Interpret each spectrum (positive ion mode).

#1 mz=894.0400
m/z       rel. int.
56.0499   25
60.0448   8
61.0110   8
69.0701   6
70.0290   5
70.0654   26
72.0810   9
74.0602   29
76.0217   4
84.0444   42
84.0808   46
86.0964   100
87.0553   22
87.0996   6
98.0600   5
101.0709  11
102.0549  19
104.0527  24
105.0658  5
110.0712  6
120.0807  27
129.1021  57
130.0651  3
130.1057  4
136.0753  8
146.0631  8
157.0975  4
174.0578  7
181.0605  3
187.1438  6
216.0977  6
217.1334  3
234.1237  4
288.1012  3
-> Small ions: 136.0753 C8H10NO+, 129.1021 C6H13N2O+, 120.0807 C8H10N+, 110.0712 C5H8N3+, 102.0549 C4H8NO2+, 101.0709 C4H9N2O+, 87.0553 C3H7N2O+, 86.0964 C5H12N+, 84.0808 C5H10N+, 84.0444 C4H6NO+, 74.0602 C3H8NO+, 72.0810 C4H10N+, 70.0654 C4H8N+, 70.0290 C3H4NO+, 69.0701 C5H9+, 60.0448 C2H6NO+, 56.0499 C3H6N+. Often a marker: 120.0807 (phenylalanine immonium), 86.0964 (leucine or isoleucine immonium), 84.0808 (lysine or pipecolate immonium); isomers are possible. Retention 249 s.

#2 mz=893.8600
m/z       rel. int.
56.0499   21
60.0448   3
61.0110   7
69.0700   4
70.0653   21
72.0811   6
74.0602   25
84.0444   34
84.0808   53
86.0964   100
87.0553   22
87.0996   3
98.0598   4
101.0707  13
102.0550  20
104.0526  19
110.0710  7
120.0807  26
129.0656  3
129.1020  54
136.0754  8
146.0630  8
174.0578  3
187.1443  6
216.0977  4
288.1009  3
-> Small ions: 136.0754 C8H10NO+, 129.1020 C6H13N2O+, 120.0807 C8H10N+, 110.0710 C5H8N3+, 102.0550 C4H8NO2+, 101.0707 C4H9N2O+, 87.0553 C3H7N2O+, 86.0964 C5H12N+, 84.0808 C5H10N+, 84.0444 C4H6NO+, 74.0602 C3H8NO+, 72.0811 C4H10N+, 70.0653 C4H8N+, 56.0499 C3H6N+. Often a marker: 120.0807 (phenylalanine immonium), 86.0964 (leucine or isoleucine immonium), 84.0808 (lysine or pipecolate immonium); isomers are possible. Retention 254 s.

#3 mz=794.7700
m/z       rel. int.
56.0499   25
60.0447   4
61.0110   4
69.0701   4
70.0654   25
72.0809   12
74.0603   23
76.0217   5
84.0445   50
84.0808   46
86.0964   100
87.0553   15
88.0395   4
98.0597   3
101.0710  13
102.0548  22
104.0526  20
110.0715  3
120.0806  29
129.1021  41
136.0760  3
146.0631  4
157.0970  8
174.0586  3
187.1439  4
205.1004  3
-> Small ions: 157.0970 C7H13N2O2+, 129.1021 C6H13N2O+, 120.0806 C8H10N+, 102.0548 C4H8NO2+, 101.0710 C4H9N2O+, 87.0553 C3H7N2O+, 86.0964 C5H12N+, 84.0808 C5H10N+, 84.0445 C4H6NO+, 74.0603 C3H8NO+, 72.0809 C4H10N+, 70.0654 C4H8N+, 56.0499 C3H6N+. Often a marker: 120.0806 (phenylalanine immonium), 86.0964 (leucine or isoleucine immonium), 84.0808 (lysine or pipecolate immonium); isomers are possible. Retention 255 s.

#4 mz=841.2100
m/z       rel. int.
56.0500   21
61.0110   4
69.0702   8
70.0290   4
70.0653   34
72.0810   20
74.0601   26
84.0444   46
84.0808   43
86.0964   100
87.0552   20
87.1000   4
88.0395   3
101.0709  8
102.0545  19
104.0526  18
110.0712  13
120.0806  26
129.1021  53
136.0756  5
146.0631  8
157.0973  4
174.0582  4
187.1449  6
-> Small ions: 129.1021 C6H13N2O+, 120.0806 C8H10N+, 110.0712 C5H8N3+, 102.0545 C4H8NO2+, 101.0709 C4H9N2O+, 87.0552 C3H7N2O+, 86.0964 C5H12N+, 84.0808 C5H10N+, 84.0444 C4H6NO+, 74.0601 C3H8NO+, 72.0810 C4H10N+, 70.0653 C4H8N+, 69.0702 C5H9+. Often a marker: 120.0806 (phenylalanine immonium), 86.0964 (leucine or isoleucine immonium), 84.0808 (lysine or pipecolate immonium); isomers are possible. Retention 265 s.

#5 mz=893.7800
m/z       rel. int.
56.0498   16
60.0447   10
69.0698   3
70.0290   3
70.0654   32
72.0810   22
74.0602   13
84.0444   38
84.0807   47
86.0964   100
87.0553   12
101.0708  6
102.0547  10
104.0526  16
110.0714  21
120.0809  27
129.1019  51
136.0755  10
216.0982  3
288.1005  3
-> Small ions: 136.0755 C8H10NO+, 129.1019 C6H13N2O+, 120.0809 C8H10N+, 110.0714 C5H8N3+, 102.0547 C4H8NO2+, 101.0708 C4H9N2O+, 87.0553 C3H7N2O+, 86.0964 C5H12N+, 84.0807 C5H10N+, 84.0444 C4H6NO+, 74.0602 C3H8NO+, 72.0810 C4H10N+, 70.0654 C4H8N+, 60.0447 C2H6NO+, 56.0498 C3H6N+. Often a marker: 120.0809 (phenylalanine immonium), 110.0714 (histidine immonium), 86.0964 (leucine or isoleucine immonium); isomers are possible. Retention 267 s.

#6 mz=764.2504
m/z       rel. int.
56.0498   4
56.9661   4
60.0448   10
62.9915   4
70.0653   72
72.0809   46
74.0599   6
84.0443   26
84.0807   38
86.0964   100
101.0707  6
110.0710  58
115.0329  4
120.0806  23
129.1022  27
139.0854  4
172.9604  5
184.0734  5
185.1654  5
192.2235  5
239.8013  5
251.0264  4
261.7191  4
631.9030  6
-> Small ions: 129.1022 C6H13N2O+, 120.0806 C8H10N+, 110.0710 C5H8N3+, 101.0707 C4H9N2O+, 86.0964 C5H12N+, 84.0807 C5H10N+, 84.0443 C4H6NO+, 74.0599 C3H8NO+, 72.0809 C4H10N+, 70.0653 C4H8N+, 60.0448 C2H6NO+. Often a marker: 120.0806 (phenylalanine immonium), 110.0710 (histidine immonium), 84.0807 (lysine or pipecolate immonium); isomers are possible. Retention 267 s.

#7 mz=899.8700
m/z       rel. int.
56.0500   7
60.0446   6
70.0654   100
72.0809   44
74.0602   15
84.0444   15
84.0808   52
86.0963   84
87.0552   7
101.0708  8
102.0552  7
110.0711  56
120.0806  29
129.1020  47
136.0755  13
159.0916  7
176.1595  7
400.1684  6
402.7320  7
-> Small ions: 159.0916 C10H11N2+, 136.0755 C8H10NO+, 129.1020 C6H13N2O+, 120.0806 C8H10N+, 110.0711 C5H8N3+, 102.0552 C4H8NO2+, 101.0708 C4H9N2O+, 87.0552 C3H7N2O+, 86.0963 C5H12N+, 84.0808 C5H10N+, 84.0444 C4H6NO+, 74.0602 C3H8NO+, 72.0809 C4H10N+, 70.0654 C4H8N+, 60.0446 C2H6NO+. Often a marker: 120.0806 (phenylalanine immonium), 110.0711 (histidine immonium), 86.0963 (leucine or isoleucine immonium); isomers are possible. Retention 269 s.

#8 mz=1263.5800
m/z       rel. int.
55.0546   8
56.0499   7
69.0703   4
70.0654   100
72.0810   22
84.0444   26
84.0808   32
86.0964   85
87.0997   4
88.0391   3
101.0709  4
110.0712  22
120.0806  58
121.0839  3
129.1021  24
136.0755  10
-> Small ions: 136.0755 C8H10NO+, 129.1021 C6H13N2O+, 120.0806 C8H10N+, 110.0712 C5H8N3+, 86.0964 C5H12N+, 84.0808 C5H10N+, 84.0444 C4H6NO+, 72.0810 C4H10N+, 70.0654 C4H8N+, 56.0499 C3H6N+, 55.0546 C4H7+. Often a marker: 120.0806 (phenylalanine immonium), 110.0712 (histidine immonium), 86.0964 (leucine or isoleucine immonium); isomers are possible. Retention 272 s.

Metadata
Sample origin: Mus musculus
MS platform: Q Exactive
Preparation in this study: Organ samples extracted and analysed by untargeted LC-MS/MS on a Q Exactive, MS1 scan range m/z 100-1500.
Sex: female
Dataset: ABX 3D Mouse Plates 22-28
Keywords: 3DMouse
